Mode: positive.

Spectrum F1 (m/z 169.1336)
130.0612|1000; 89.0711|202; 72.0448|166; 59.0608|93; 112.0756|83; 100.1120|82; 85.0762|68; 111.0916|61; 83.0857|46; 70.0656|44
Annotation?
Ion formula probably C9H17N2O+. Much of the strong signal is not assigned to this ion. RT = 466 s

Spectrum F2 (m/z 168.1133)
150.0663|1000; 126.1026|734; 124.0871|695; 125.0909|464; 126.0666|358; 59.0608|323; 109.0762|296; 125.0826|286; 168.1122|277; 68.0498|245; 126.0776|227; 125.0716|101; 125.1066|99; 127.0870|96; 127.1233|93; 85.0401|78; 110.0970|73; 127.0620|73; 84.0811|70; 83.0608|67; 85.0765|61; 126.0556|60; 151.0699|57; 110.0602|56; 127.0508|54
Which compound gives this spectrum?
Ion formula probably C8H14N3O+. RT = 469 s.
Assigned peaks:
  168.1122 C8H14N3O+ (precursor)
  127.0870 C6H11N2O+ (loss of C2H3N)
  126.1026 C6H12N3+ (loss of C2H2O)
  126.0666 C5H8N3O+ (loss of C3H6)
  125.1066 C7H13N2+ (loss of HNCO)
  125.0716 C6H9N2O+ (loss of C2H5N)
  124.0871 C6H10N3+ (loss of C2H4O)
  110.0970 C7H12N+ (loss of CH2N2O)
  110.0602 C6H8NO+ (loss of C2H6N2)
  109.0762 C6H9N2+ (loss of C2H5NO)
  85.0765 C4H9N2+ (loss of C4H5NO)
  85.0401 C3H5N2O+ (loss of C5H9N)
  84.0811 C5H10N+ (loss of C3H4N2O)
  83.0608 C4H7N2+ (loss of C4H7NO)
  68.0498 C4H6N+
  59.0608 C2H7N2+

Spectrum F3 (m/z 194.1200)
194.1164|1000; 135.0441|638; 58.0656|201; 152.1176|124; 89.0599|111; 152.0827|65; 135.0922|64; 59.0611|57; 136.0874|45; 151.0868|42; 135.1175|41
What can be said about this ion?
C11H16NO2+; most likely C11H15NO2 as [M+H]+. No structure assigned. RT = 470 s.
Assigned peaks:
  194.1164 C11H16NO2+ (precursor)
  152.0827 C9H12O2+•
  135.1175 C10H15+ (loss of CHNO2)
  135.0441 C8H7O2+ (loss of C3H9N)
  58.0656 C3H8N+

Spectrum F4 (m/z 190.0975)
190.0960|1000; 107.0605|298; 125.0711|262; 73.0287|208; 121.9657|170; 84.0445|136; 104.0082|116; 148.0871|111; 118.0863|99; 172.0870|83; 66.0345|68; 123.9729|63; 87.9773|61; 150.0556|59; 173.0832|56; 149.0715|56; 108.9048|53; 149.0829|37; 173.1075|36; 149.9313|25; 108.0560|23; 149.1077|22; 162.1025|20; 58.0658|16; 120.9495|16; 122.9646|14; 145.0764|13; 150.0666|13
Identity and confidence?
Mass differences fit H2O to 172.0870, C2H2O to 148.0871. Low-mass fragments fit 172.0870 C10H10N3+, 162.1025 C9H12N3+, 148.0871 C8H10N3+, 108.0560 C5H6N3+, 107.0605 C6H7N2+, 84.0445 C4H6NO+, 66.0345 C4H4N+, 58.0658 C3H8N+. Often a marker: 84.0445 (glutamate or glutamine fragment); isomers are possible. RT = 472 s

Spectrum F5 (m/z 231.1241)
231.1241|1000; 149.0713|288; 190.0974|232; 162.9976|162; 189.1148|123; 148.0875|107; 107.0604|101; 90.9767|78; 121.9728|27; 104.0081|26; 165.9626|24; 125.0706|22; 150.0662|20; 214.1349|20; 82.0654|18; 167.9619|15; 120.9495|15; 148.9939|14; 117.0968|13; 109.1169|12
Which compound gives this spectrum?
Composition C12H15N4O+; not identified further. A better scan would help confirm this. RT = 477 s.
Assigned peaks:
  231.1241 C12H15N4O+ (precursor)
  190.0974 C10H12N3O+ (loss of C2H3N)
  150.0662 C7H8N3O+ (loss of C5H7N)
  149.0713 C8H9N2O+ (loss of C4H6N2)
  148.0875 C8H10N3+ (loss of C4H5NO)
  125.0706 C6H9N2O+
  107.0604 C6H7N2+
  82.0654 C5H8N+

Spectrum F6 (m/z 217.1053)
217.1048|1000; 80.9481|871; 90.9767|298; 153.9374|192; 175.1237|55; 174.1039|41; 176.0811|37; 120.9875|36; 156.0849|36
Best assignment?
Likely inorganic or metal-containing ion. RT = 480 s

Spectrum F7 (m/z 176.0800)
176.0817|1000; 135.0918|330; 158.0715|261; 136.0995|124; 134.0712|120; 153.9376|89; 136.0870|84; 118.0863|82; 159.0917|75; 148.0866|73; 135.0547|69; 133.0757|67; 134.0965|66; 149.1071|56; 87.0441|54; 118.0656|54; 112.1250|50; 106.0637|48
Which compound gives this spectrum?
Ion formula probably C7H11N3NaO+. This ion alone may not settle the call. RT = 480 s

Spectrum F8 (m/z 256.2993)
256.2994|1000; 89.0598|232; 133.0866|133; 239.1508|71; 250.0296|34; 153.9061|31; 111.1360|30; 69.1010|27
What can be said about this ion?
No annotation. RT = 482 s

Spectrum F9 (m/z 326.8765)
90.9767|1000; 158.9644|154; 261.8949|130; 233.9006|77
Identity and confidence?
Likely inorganic or metal-containing ion. RT = 483 s

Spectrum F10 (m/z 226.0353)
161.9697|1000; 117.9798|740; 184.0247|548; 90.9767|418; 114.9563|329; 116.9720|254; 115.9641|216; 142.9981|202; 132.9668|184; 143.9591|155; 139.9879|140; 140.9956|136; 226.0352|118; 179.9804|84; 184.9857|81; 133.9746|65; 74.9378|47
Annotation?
Likely inorganic or metal-containing ion. RT = 483 s

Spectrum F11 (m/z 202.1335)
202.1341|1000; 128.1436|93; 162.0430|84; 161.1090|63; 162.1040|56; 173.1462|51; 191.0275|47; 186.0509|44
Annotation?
Ion formula probably C12H16N3+. A better scan would help confirm this. RT = 484 s

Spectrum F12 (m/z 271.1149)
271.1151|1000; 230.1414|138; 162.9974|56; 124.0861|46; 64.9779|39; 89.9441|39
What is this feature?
Likely inorganic or metal-containing ion. A better scan would help confirm this. RT = 485 s

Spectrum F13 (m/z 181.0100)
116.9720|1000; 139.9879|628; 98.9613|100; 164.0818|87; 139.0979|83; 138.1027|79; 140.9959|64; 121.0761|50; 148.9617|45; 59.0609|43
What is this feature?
Likely inorganic or metal-containing ion. A better scan would help confirm this. RT = 486 s

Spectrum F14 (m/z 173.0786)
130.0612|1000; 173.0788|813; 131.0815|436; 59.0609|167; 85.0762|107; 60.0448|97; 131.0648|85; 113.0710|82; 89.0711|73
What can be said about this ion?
Low-mass fragments fit 131.0815 C5H11N2O2+, 113.0710 C5H9N2O+. RT = 488 s

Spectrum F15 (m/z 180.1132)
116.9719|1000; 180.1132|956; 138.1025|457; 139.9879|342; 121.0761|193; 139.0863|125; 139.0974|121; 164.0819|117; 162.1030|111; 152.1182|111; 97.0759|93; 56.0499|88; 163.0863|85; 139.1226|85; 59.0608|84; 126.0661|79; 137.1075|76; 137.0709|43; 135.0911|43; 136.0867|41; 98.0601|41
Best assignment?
C9H14N3O+; most likely C9H13N3O as [M+H]+. No structure assigned. RT = 488 s

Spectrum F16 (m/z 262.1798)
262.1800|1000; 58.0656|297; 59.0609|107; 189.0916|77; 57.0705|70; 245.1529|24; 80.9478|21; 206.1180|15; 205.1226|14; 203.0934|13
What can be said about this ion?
C16H24NO2+; most likely C16H23NO2 as [M+H]+. No structure assigned. A better scan would help confirm this. RT = 490 s.
Assigned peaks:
  262.1800 C16H24NO2+ (precursor)
  245.1529 C16H21O2+ (loss of NH3)
  206.1180 C12H16NO2+ (loss of C4H8)
  205.1226 C13H17O2+ (loss of C3H7N)
  189.0916 C12H13O2+ (loss of C4H11N)
  58.0656 C3H8N+
  57.0705 C4H9+

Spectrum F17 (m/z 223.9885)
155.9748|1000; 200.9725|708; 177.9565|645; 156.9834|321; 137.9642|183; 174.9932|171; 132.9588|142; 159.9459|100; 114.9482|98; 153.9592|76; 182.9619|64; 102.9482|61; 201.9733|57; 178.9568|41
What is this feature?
Likely inorganic or metal-containing ion. RT = 491 s

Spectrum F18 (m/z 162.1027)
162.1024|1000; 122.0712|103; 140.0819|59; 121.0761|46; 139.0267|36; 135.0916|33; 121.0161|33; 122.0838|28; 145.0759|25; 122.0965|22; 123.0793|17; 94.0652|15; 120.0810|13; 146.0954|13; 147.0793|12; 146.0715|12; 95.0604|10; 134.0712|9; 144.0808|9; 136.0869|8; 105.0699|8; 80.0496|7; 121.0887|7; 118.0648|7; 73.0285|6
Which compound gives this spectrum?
Composition C9H12N3+; not identified further. A better scan would help confirm this. RT = 491 s.
Assigned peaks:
  162.1024 C9H12N3+ (precursor)
  147.0793 C8H9N3+•
  146.0715 C8H8N3+ (loss of CH4)
  145.0759 C9H9N2+ (loss of NH3)
  136.0869 C7H10N3+ (loss of C2H2)
  135.0916 C8H11N2+ (loss of HCN)
  134.0712 C7H8N3+ (loss of C2H4)
  123.0793 C6H9N3+•
  122.0965 C8H12N+ (loss of CN2)
  122.0838 C7H10N2+•
  122.0712 C6H8N3+ (loss of C3H4)
  121.0761 C7H9N2+ (loss of C2H3N)
  120.0810 C8H10N+ (loss of CH2N2)
  118.0648 C8H8N+ (loss of CH4N2)
  105.0699 C8H9+ (loss of CH3N3)
  95.0604 C5H7N2+ (loss of C4H5N)
  94.0652 C6H8N+ (loss of C3H4N2)
  80.0496 C5H6N+ (loss of C4H6N2)

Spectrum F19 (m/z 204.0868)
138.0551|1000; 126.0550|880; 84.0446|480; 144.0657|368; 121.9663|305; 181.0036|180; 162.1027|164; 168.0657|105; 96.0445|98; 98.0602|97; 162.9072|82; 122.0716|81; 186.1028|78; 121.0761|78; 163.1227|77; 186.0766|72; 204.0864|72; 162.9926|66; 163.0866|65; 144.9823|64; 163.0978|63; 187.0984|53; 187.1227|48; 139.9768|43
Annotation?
Likely N-acetylglucosamine, CC(=O)NC1C(O)OC(CO)C(O)C1O or a close isomer (C8H15NO6, [M+H-H2O]+). Likely class: Organooxygen compounds. RT = 491 s.
Ranked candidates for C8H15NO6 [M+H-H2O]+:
  N-acetylglucosamine, CC(=O)NC1C(O)OC(CO)C(O)C1O, p=0.22
  N-Acetyl-D-Mannosamine, CC(=O)NC(C=O)C(O)C(O)C(O)CO, p=0.05
  none of these, p=0.73
Assigned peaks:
  204.0864 C8H14NO5+ (precursor)
  186.0766 C8H12NO4+ (loss of H2O)
  168.0657 C8H10NO3+ (loss of 2 H2O)
  144.0657 C6H10NO3+ (loss of C2H4O2)
  138.0551 C7H8NO2+ (loss of CH6O3)
  126.0550 C6H8NO2+ (loss of C2H6O3)
  98.0602 C5H8NO+
  96.0445 C5H6NO+
  84.0446 C4H6NO+

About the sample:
Source given for the study: environmental samples
Acquired on: Q Exactive
Preparation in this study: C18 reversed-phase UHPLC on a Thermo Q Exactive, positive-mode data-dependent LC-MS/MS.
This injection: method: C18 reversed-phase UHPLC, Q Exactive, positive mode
Dataset: EMP 500 Metabolomics
